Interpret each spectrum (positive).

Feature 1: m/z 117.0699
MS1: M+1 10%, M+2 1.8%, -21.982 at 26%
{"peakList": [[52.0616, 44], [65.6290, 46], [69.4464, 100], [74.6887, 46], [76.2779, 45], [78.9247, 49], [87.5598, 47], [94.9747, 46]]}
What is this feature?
The ion is C9H9+. May be an in-source fragment. Some main peaks are unassigned, so the spectrum may be mixed. RT = 393 s Collision energy 30.

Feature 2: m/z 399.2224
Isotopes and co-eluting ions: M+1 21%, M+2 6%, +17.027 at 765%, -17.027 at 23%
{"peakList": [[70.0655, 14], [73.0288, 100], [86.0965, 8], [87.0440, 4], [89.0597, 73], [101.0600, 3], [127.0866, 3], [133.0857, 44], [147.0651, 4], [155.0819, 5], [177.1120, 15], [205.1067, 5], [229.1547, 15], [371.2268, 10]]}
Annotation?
By mass alone: 89.0597 C4H9O2+, 86.0965 C5H12N+, 73.0288 C3H5O2+, 70.0655 C4H8N+. RT = 407 s Collision energy 30.

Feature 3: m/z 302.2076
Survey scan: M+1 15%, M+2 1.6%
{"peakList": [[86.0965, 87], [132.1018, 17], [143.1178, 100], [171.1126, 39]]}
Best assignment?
[M+H]+ of C14H27N3O4; a weak lead is Gly-Leu-Ile, CCC(C)C(NC(=O)C(CC(C)C)NC(=O)CN)C(=O)O or something close to it. RT = 410 s Collision energy 30.
Chance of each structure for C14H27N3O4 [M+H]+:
  Gly-Ile-Ile, CCC(C)C(NC(=O)C(NC(=O)CN)C(C)CC)C(=O)O 17%
  Gly-Leu-Ile, CCC(C)C(NC(=O)C(CC(C)C)NC(=O)CN)C(=O)O 5%
  Gly-Ile-Leu, CCC(C)C(NC(=O)CN)C(=O)NC(CC(C)C)C(=O)O 4%
  something else 74%
Peak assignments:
  171.1126 C8H15N2O2+
  143.1178 C7H15N2O+
  132.1018 C6H14NO2+
  86.0965 C5H12N+

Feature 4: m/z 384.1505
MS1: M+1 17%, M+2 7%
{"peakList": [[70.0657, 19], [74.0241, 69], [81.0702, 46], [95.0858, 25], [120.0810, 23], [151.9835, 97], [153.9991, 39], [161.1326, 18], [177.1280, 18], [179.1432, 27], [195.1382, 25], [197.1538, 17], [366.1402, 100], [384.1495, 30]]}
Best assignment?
Neutral losses: H2O to 366.1402. By mass alone: 161.1326 C12H17+, 120.0810 C8H10N+, 95.0858 C7H11+, 81.0702 C6H9+, 74.0241 C2H4NO2+, 70.0657 C4H8N+. RT = 399 s Collision energy 30.

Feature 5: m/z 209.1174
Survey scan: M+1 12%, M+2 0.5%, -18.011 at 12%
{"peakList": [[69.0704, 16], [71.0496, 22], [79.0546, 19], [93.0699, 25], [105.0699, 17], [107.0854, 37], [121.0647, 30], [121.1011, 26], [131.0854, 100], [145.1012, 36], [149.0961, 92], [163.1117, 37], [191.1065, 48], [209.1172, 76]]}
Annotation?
[M+H-H2O]+ of C12H18O4; a weak lead is 12-hydroxyjasmonic acid, O=C(O)CC1CCC(=O)C1CC=CCCO or something close to it. RT = 391 s Collision energy 30.
Chance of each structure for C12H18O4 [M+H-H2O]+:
  12-hydroxyjasmonic acid, O=C(O)CC1CCC(=O)C1CC=CCCO 18%
  4'-hydroxyjasmonic acid, CC(O)C=CCC1C(=O)CCC1CC(=O)O 6%
  something else 76%
Peak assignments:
  209.1172 C12H17O3+ (precursor)
  191.1065 C12H15O2+
  163.1117 C11H15O+
  149.0961 C10H13O+
  145.1012 C11H13+
  131.0854 C10H11+
  121.1011 C9H13+
  121.0647 C8H9O+
  107.0854 C8H11+
  105.0699 C8H9+
  93.0699 C7H9+
  79.0546 C6H7+
  71.0496 C4H7O+
  69.0704 C5H9+

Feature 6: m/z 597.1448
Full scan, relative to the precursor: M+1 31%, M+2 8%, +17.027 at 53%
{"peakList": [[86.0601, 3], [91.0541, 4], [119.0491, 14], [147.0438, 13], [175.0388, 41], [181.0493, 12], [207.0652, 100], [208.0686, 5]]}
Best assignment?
Ion formula probably C26H29O16+. Likely class: Organooxygen compounds. RT = 390 s Collision energy 30.
Peak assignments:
  207.0652 C11H11O4+
  181.0493 C9H9O4+
  175.0388 C10H7O3+
  147.0438 C9H7O2+
  119.0491 C8H7O+

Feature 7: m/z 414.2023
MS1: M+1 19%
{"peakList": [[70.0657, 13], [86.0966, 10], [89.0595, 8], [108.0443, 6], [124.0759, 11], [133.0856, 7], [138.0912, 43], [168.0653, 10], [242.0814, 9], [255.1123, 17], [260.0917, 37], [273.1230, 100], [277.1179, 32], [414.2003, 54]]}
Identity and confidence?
Tentative formulas, best first: C22H28N3O5+, score 0.84. Top candidate: [M+H]+ of C22H27N3O5. Under C22H28N3O5+: main product ions: 277.1179 C14H17N2O4+, 273.1230 C15H17N2O3+, 260.0917 C14H14NO4+, 255.1123 C15H15N2O2+, 242.0814 C14H12NO3+, 168.0653 C8H10NO3+, 138.0912 C8H12NO+, 124.0759 C7H10NO+, 108.0443 C6H6NO+, 86.0966 C5H12N+, 70.0657 C4H8N+. RT = 402 s Collision energy 30.

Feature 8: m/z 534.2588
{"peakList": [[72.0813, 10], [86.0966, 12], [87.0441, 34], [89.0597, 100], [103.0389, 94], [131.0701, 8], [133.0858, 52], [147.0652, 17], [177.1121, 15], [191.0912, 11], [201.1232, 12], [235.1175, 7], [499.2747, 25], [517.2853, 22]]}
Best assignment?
By mass alone: 147.0652 C6H11O4+, 131.0701 C6H11O3+, 103.0389 C4H7O3+, 89.0597 C4H9O2+, 87.0441 C4H7O2+, 86.0966 C5H12N+, 72.0813 C4H10N+. The spectrum may be mixed. RT = 404 s Collision energy 30.

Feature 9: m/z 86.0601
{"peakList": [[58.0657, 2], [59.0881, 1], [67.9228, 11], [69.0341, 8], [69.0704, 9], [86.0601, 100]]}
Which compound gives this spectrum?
The ion is C4H8NO+. The spectrum may be mixed. RT = 407 s Collision energy 30.

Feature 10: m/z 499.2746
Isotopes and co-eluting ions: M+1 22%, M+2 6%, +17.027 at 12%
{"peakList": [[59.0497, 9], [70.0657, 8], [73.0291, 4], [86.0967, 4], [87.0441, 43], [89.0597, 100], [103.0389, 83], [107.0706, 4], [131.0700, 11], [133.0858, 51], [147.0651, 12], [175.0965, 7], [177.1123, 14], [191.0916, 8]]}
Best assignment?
Ion C22H43O12+, likely [M+H]+ of C22H42O12; structure open. RT = 406 s Collision energy 30.
Chance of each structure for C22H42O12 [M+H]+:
  O=C1COCCOCCOCCOCCOCCOCCOCCOCCOCCOCCO1 (in silico) 15%
  CC(C)(C)OC(=O)COCCOCCOCCOCCOCCOCCOCCOCC(=O)O 7%
  something else 78%
Peak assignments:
  191.0916 C8H15O5+
  177.1123 C8H17O4+
  175.0965 C8H15O4+
  147.0651 C6H11O4+
  131.0700 C6H11O3+
  107.0706 C4H11O3+
  103.0389 C4H7O3+
  89.0597 C4H9O2+
  87.0441 C4H7O2+
  73.0291 C3H5O2+
  59.0497 C3H7O+

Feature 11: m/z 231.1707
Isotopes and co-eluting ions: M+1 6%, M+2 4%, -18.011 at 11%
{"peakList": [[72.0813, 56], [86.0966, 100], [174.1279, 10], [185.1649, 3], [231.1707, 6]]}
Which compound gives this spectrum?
[M+H]+ of C11H22N2O3; a weak lead is ValylIsoleucine, CCC(C)C(NC(=O)C(N)C(C)C)C(=O)O or something close to it. Likely class: Carboxylic acids and derivatives. RT = 396 s Collision energy 30.
Peak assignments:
  231.1707 C11H23N2O3+ (precursor)
  86.0966 C5H12N+
  72.0813 C4H10N+

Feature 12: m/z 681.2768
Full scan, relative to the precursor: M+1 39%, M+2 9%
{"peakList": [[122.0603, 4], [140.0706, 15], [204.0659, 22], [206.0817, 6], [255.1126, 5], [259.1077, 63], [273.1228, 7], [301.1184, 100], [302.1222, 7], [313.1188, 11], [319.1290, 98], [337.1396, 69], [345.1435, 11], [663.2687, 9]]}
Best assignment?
By mass alone: 140.0706 C7H10NO2+. Tentative formulas, best first: C34H41N4O11+, score 0.37. RT = 400 s Collision energy 30.

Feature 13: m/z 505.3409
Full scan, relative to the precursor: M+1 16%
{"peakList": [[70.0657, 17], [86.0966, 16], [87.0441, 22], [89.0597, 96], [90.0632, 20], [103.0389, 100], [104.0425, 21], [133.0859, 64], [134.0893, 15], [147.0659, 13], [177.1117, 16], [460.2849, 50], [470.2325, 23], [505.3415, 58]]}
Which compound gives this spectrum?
Tentatively CCOCCOCCOCCOCCOCCOCCOCCOCCOCCOCCO (C22H46O11, [M+NH4]+). Likely class: Organooxygen compounds. What was isolated is the M+1 isotope of that ion. RT = 391 s Collision energy 30.

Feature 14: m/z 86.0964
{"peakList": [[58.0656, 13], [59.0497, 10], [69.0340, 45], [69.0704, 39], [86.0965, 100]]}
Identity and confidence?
Ion C5H12N+, likely [M+H]+ of C5H11N; structure open. The spectrum may be mixed. RT = 407 s Collision energy 30.

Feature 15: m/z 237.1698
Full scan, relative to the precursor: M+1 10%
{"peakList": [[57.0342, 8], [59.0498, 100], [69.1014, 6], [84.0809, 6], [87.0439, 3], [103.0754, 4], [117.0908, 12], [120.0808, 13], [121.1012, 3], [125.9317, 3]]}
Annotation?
By mass alone: 120.0808 C8H10N+, 117.0908 C6H13O2+, 84.0809 C5H10N+. RT = 390 s Collision energy 30.

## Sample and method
MS platform: Thermo Scientific Q Exactive Plus
